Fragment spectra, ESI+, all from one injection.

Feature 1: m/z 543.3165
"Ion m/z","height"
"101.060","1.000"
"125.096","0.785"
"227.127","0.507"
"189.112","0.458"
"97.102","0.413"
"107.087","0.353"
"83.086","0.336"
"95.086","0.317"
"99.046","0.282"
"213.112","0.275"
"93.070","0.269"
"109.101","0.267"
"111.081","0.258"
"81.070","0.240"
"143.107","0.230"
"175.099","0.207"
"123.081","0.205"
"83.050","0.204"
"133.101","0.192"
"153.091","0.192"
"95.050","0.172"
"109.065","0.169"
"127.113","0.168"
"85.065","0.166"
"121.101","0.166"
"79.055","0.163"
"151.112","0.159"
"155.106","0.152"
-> Tentative composition C28H47O10+. RT = 4.7 min.
Assigned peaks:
  79.055 C6H7+
  81.070 C6H9+
  83.050 C5H7O+
  83.086 C6H11+
  85.065 C5H9O+
  93.070 C7H9+
  95.050 C6H7O+
  95.086 C7H11+
  97.102 C7H13+
  101.060 C5H9O2+
  109.065 C7H9O+
  109.101 C8H13+
  111.081 C7H11O+
  133.101 C10H13+
  143.107 C8H15O2+
  151.112 C10H15O+
  153.091 C9H13O2+
  155.106 C9H15O2+
  189.112 C9H17O4+
  213.112 C11H17O4+
  227.127 C12H19O4+

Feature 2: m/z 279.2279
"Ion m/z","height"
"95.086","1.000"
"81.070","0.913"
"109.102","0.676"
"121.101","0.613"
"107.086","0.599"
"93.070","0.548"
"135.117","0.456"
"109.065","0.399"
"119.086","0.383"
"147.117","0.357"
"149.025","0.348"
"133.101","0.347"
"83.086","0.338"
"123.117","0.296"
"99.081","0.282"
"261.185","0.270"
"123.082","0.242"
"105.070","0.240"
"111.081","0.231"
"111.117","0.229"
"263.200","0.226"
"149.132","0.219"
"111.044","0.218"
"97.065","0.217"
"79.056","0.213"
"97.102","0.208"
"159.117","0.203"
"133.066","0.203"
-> Tentative composition C16H32NaO2+. Another ion of the same compound would help confirm this. RT = 4.7 min.
Assigned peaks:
  81.070 C6H9+
  83.086 C6H11+
  93.070 C7H9+
  95.086 C7H11+
  97.065 C6H9O+
  97.102 C7H13+
  99.081 C6H11O+
  107.086 C8H11+
  109.102 C8H13+
  111.081 C7H11O+
  111.117 C8H15+
  123.117 C9H15+
  135.117 C10H15+
  149.132 C11H17+

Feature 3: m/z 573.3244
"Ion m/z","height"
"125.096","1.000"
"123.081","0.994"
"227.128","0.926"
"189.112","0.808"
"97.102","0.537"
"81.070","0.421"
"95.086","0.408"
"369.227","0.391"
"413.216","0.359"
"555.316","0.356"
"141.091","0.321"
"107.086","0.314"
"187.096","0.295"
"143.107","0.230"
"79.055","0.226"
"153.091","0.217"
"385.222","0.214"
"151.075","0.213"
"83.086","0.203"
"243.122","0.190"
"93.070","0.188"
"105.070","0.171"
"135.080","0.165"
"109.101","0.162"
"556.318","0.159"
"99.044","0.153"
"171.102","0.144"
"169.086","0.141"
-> Tentative composition C25H45N6O9+. The call may need more than this one scan. RT = 4.7 min.
Assigned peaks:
  79.055 C6H7+
  81.070 C6H9+
  83.086 C6H11+
  93.070 C7H9+
  95.086 C7H11+
  97.102 C7H13+
  99.044 C5H7O2+
  105.070 C8H9+
  107.086 C8H11+
  109.101 C8H13+
  141.091 C8H13O2+
  143.107 C8H15O2+
  151.075 C9H11O2+
  153.091 C9H13O2+
  169.086 C9H13O3+
  171.102 C9H15O3+
  187.096 C9H15O4+
  189.112 C9H17O4+
  227.128 C12H19O4+
  243.122 C12H19O5+
  369.227 C20H33O6+
  385.222 C20H33O7+
  555.316 C25H43N6O8+

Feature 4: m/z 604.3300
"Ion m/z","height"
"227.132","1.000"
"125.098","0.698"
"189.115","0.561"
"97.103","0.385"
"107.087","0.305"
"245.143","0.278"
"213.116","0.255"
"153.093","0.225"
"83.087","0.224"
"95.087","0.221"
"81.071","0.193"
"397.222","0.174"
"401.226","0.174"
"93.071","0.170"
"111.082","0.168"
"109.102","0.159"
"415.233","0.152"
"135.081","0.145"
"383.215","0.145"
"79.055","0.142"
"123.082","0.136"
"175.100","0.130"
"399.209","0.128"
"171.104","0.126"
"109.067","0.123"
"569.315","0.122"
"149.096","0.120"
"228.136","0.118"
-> Small ions: 149.096 C10H13O+, 109.102 C8H13+, 79.055 C6H7+. RT = 4.7 min

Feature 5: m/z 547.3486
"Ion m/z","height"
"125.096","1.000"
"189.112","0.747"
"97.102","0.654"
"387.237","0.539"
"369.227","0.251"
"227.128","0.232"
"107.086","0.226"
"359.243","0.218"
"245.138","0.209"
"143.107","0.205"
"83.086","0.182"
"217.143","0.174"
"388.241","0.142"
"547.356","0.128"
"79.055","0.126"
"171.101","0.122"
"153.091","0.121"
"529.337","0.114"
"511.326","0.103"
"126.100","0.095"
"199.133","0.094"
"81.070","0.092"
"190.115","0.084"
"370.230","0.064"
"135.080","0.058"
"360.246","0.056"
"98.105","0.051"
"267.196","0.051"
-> C28H51O10+; most likely C28H50O10 as [M+H]+. No structure assigned. RT = 4.7 min.
Assigned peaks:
  79.055 C6H7+
  81.070 C6H9+
  83.086 C6H11+
  97.102 C7H13+
  107.086 C8H11+
  143.107 C8H15O2+
  153.091 C9H13O2+
  171.101 C9H15O3+
  189.112 C9H17O4+
  199.133 C11H19O3+
  217.143 C11H21O4+
  227.128 C12H19O4+
  245.138 C12H21O5+
  267.196 C16H27O3+
  359.243 C19H35O6+
  369.227 C20H33O6+
  387.237 C20H35O7+
  511.326 C28H47O8+
  529.337 C28H49O9+

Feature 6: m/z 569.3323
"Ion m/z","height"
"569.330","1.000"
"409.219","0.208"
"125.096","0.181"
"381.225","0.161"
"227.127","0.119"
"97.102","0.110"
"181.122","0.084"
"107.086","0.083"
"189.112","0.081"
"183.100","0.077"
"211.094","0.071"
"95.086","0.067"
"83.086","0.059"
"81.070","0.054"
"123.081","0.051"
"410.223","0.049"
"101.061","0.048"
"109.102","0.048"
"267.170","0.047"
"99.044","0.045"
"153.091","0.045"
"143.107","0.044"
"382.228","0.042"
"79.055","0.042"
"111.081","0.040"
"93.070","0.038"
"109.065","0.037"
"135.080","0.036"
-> C28H50NaO10+; most likely C28H50O10 as [M+Na]+. No structure assigned. Another ion of the same compound would help confirm this. RT = 4.7 min.
Assigned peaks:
  79.055 C6H7+
  81.070 C6H9+
  83.086 C6H11+
  93.070 C7H9+
  95.086 C7H11+
  97.102 C7H13+
  99.044 C5H7O2+
  107.086 C8H11+
  109.065 C7H9O+
  109.102 C8H13+
  111.081 C7H11O+
  143.107 C8H15O2+
  153.091 C9H13O2+
  181.122 C11H17O2+
  183.100 C8H16NaO3+
  189.112 C9H17O4+
  211.094 C9H16NaO4+
  227.127 C12H19O4+
  381.225 C19H34NaO6+
  409.219 C20H34NaO7+
  569.330 C28H50NaO10+ precursor

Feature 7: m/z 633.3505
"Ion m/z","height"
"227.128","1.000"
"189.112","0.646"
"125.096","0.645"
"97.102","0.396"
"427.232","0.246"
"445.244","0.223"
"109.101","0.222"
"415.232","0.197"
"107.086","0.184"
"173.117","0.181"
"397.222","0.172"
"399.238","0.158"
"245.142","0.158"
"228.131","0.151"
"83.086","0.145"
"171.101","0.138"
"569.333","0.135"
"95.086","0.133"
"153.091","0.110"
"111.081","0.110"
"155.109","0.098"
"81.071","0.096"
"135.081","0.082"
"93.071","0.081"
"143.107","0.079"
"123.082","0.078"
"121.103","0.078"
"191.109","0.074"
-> Formula candidates: C31H53O13+ (score 0.59, explains 92%). Top candidate: [M+H]+ of C31H52O13. If C31H53O13+: assigned ions: 569.333 C30H49O10+, 445.244 C22H37O9+, 427.232 C22H35O8+, 415.232 C21H35O8+, 399.238 C21H35O7+, 397.222 C21H33O7+, 227.128 C12H19O4+, 189.112 C9H17O4+, 173.117 C9H17O3+, 171.101 C9H15O3+, 153.091 C9H13O2+, 143.107 C8H15O2+, 111.081 C7H11O+, 109.101 C8H13+, 107.086 C8H11+, 97.102 C7H13+, 95.086 C7H11+, 83.086 C6H11+. RT = 4.7 min

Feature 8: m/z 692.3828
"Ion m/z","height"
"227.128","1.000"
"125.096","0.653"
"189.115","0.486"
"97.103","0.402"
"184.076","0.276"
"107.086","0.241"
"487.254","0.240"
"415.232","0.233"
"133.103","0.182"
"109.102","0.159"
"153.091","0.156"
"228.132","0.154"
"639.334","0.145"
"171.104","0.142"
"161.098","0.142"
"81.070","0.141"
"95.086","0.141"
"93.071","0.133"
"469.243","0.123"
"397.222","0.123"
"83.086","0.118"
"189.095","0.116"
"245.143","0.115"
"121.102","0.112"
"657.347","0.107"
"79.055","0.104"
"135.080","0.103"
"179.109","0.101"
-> Tentative composition C33H58NO14+. A better scan would help confirm this. RT = 4.7 min.
Assigned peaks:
  79.055 C6H7+
  81.070 C6H9+
  83.086 C6H11+
  95.086 C7H11+
  107.086 C8H11+
  109.102 C8H13+
  153.091 C9H13O2+
  171.104 C12H13N+•
  184.076 C12H10NO+
  189.115 C12H15NO+•
  227.128 C12H19O4+
  397.222 C21H33O7+
  415.232 C21H35O8+
  469.243 C24H37O9+
  487.254 C24H39O10+
  657.347 C33H53O13+

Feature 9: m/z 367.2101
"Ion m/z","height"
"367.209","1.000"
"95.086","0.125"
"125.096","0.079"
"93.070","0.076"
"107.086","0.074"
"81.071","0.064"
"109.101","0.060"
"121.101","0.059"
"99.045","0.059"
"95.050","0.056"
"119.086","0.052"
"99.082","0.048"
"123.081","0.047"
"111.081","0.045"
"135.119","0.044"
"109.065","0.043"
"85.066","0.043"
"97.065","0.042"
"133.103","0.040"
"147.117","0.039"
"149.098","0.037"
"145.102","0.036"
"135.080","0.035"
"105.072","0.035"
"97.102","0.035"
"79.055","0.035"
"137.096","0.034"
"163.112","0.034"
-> C18H32NaO6+; most likely C18H32O6 as [M+Na]+. No structure assigned. Another ion of the same compound would help confirm this. RT = 4.7 min.
Assigned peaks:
  79.055 C6H7+
  93.070 C7H9+
  95.050 C6H7O+
  95.086 C7H11+
  97.065 C6H9O+
  97.102 C7H13+
  99.045 C5H7O2+
  107.086 C8H11+
  109.065 C7H9O+
  109.101 C8H13+
  111.081 C7H11O+
  119.086 C9H11+
  137.096 C9H13O+
  145.102 C11H13+
  147.117 C11H15+
  163.112 C11H15O+
  367.209 C18H32NaO6+ precursor

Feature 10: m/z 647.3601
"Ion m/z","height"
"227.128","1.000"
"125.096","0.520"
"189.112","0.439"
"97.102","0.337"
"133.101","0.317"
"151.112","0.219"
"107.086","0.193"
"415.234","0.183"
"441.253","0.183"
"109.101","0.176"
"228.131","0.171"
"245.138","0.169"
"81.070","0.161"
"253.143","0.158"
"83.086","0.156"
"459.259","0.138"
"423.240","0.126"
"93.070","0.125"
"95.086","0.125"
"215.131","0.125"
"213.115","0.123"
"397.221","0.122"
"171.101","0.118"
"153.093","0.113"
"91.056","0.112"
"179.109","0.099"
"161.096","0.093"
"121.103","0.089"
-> Tentative composition C32H55O13+. Another ion of the same compound would help confirm this. RT = 4.7 min.
Assigned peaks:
  81.070 C6H9+
  83.086 C6H11+
  93.070 C7H9+
  95.086 C7H11+
  97.102 C7H13+
  107.086 C8H11+
  109.101 C8H13+
  133.101 C10H13+
  151.112 C10H15O+
  161.096 C11H13O+
  171.101 C9H15O3+
  189.112 C9H17O4+
  227.128 C12H19O4+
  245.138 C12H21O5+
  253.143 C14H21O4+
  415.234 C21H35O8+
  423.240 C23H35O7+
  459.259 C23H39O9+

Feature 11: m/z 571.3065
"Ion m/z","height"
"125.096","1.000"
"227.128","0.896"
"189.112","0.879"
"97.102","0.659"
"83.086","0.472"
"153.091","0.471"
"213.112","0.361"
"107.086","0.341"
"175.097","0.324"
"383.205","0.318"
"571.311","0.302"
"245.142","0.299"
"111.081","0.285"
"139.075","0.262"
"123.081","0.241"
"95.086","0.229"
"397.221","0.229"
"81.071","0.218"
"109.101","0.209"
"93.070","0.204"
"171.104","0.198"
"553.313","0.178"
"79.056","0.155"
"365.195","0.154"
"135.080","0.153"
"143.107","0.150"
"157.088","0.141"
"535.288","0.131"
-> Neutral losses: 2 H2O to 535.288. Small ions: 143.107 C8H15O2+, 111.081 C7H11O+, 109.101 C8H13+, 107.086 C8H11+, 97.102 C7H13+, 95.086 C7H11+, 93.070 C7H9+, 83.086 C6H11+. Formula candidates: C24H47N2O13+ (score 0.19, explains 96%). RT = 4.8 min

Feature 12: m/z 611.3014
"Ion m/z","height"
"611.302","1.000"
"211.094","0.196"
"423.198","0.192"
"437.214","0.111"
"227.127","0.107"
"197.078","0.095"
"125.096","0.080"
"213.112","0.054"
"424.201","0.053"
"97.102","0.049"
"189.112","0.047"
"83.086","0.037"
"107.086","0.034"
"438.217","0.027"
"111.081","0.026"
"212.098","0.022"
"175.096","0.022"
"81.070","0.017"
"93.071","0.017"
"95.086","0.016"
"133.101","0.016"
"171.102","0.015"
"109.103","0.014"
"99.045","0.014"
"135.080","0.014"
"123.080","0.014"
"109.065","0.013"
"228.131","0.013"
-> Tentative composition C29H48NaO12+. RT = 4.8 min.
Assigned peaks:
  81.070 C6H9+
  83.086 C6H11+
  95.086 C7H11+
  97.102 C7H13+
  99.045 C5H7O2+
  107.086 C8H11+
  109.065 C7H9O+
  111.081 C7H11O+
  133.101 C10H13+
  171.102 C9H15O3+
  175.096 C8H15O4+
  189.112 C9H17O4+
  197.078 C8H14NaO4+
  211.094 C9H16NaO4+
  213.112 C11H17O4+
  227.127 C12H19O4+
  437.214 C21H34NaO8+
  611.302 C29H48NaO12+ precursor

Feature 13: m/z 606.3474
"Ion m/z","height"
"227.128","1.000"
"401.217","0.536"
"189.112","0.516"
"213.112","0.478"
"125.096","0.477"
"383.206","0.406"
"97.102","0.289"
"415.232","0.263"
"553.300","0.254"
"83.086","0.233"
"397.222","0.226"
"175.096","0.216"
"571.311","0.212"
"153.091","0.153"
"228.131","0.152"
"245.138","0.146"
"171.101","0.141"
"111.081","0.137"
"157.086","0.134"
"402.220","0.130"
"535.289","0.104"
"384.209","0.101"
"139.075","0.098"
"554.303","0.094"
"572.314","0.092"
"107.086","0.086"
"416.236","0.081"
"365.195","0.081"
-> Tentative composition C29H52NO12+. RT = 4.8 min.
Assigned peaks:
  83.086 C6H11+
  97.102 C7H13+
  107.086 C8H11+
  111.081 C7H11O+
  139.075 C8H11O2+
  153.091 C9H13O2+
  157.086 C8H13O3+
  171.101 C9H15O3+
  175.096 C8H15O4+
  189.112 C9H17O4+
  213.112 C11H17O4+
  227.128 C12H19O4+
  245.138 C12H21O5+
  383.206 C20H31O7+
  397.222 C21H33O7+
  401.217 C20H33O8+
  415.232 C21H35O8+
  535.289 C29H43O9+
  553.300 C29H45O10+
  571.311 C29H47O11+

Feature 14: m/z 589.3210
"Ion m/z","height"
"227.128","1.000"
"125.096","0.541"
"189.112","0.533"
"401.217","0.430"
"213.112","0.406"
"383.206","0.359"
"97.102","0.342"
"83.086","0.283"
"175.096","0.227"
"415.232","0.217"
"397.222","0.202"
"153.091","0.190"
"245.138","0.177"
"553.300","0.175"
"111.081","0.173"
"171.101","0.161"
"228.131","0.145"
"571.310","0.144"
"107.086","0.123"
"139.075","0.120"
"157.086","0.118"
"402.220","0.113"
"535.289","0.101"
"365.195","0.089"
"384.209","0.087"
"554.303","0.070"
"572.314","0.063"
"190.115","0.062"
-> Tentative composition C29H49O12+. RT = 4.8 min.
Assigned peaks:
  83.086 C6H11+
  97.102 C7H13+
  107.086 C8H11+
  111.081 C7H11O+
  139.075 C8H11O2+
  153.091 C9H13O2+
  157.086 C8H13O3+
  171.101 C9H15O3+
  175.096 C8H15O4+
  189.112 C9H17O4+
  213.112 C11H17O4+
  227.128 C12H19O4+
  245.138 C12H21O5+
  365.195 C20H29O6+
  383.206 C20H31O7+
  397.222 C21H33O7+
  401.217 C20H33O8+
  415.232 C21H35O8+
  535.289 C29H43O9+
  553.300 C29H45O10+
  571.310 C29H47O11+

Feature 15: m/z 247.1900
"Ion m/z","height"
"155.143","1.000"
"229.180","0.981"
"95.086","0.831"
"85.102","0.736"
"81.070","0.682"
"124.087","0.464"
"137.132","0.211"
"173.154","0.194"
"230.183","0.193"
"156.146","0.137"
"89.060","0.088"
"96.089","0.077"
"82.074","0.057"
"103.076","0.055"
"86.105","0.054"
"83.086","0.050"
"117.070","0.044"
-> A weak lead: MG 10:0, C13H26O4, [M+H]+. RT = 4.8 min.
Assigned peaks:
  81.070 C6H9+
  83.086 C6H11+
  85.102 C6H13+
  89.060 C4H9O2+
  95.086 C7H11+
  103.076 C5H11O2+
  117.070 C9H9+
  137.132 C10H17+
  155.143 C10H19O+
  173.154 C10H21O2+
  229.180 C13H25O3+

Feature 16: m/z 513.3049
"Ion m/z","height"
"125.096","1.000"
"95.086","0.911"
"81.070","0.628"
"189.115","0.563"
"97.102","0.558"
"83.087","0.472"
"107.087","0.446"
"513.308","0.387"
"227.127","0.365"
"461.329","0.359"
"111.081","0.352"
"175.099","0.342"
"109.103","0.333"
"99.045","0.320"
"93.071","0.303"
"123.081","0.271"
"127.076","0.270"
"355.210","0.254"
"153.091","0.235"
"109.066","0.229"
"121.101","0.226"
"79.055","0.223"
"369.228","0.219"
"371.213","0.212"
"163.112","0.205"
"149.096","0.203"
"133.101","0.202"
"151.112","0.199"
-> Small ions: 149.096 C10H13O+, 133.101 C10H13+, 127.076 C7H11O2+, 111.081 C7H11O+, 99.045 C5H7O2+, 97.102 C7H13+, 95.086 C7H11+, 81.070 C6H9+, 79.055 C6H7+. RT = 4.8 min

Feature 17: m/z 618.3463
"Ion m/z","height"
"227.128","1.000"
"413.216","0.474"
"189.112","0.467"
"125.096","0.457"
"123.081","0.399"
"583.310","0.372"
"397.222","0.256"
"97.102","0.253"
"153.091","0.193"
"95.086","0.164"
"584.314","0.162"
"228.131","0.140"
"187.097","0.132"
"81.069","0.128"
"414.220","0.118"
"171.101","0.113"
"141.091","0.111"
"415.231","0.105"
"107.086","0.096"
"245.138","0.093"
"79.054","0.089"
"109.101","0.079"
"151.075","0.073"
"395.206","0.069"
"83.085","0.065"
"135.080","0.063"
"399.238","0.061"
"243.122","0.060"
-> Neutral losses: H2O + NH3 to 583.310. Small ions: 109.101 C8H13+, 107.086 C8H11+, 97.102 C7H13+, 95.086 C7H11+, 83.085 C6H11+, 81.069 C6H9+, 79.054 C6H7+. RT = 4.8 min

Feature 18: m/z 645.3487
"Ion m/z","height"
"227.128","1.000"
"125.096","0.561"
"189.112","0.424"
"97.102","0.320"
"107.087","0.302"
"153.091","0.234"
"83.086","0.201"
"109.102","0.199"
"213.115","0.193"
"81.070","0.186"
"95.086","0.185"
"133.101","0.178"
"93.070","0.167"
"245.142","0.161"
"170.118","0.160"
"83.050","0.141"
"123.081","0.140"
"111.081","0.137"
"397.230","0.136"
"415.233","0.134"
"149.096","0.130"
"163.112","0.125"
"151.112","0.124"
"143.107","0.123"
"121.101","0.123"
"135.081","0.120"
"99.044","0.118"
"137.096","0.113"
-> Tentative composition C32H53O13+. Another ion of the same compound would help confirm this. RT = 4.8 min.
Assigned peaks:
  81.070 C6H9+
  83.050 C5H7O+
  83.086 C6H11+
  93.070 C7H9+
  95.086 C7H11+
  97.102 C7H13+
  99.044 C5H7O2+
  109.102 C8H13+
  111.081 C7H11O+
  133.101 C10H13+
  137.096 C9H13O+
  143.107 C8H15O2+
  149.096 C10H13O+
  151.112 C10H15O+
  153.091 C9H13O2+
  163.112 C11H15O+
  189.112 C9H17O4+
  227.128 C12H19O4+
  415.233 C21H35O8+

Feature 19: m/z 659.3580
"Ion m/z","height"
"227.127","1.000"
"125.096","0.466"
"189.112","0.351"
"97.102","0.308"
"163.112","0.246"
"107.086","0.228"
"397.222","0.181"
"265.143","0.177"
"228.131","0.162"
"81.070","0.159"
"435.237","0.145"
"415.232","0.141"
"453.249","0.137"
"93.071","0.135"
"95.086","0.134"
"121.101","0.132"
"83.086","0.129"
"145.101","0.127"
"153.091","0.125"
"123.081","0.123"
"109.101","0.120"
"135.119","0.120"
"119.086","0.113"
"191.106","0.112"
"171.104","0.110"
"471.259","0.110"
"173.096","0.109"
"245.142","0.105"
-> Small ions: 145.101 C11H13+, 119.086 C9H11+, 109.101 C8H13+, 107.086 C8H11+, 97.102 C7H13+, 95.086 C7H11+, 83.086 C6H11+, 81.070 C6H9+. Formula candidates: C40H51O8+ (score 0.50, explains 92%). RT = 4.8 min

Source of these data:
Source given for the study: Bike
Mass spectrometer: Q Exactive
Preparation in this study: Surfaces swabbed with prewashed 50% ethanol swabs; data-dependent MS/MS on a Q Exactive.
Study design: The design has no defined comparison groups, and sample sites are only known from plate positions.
This injection: material: swab of bike, helmet or lock surface; setting: bike and helmet surfaces; extract: 50% ethanol swab
Study: Wide MS Course Human Habitat Group 1
MassIVE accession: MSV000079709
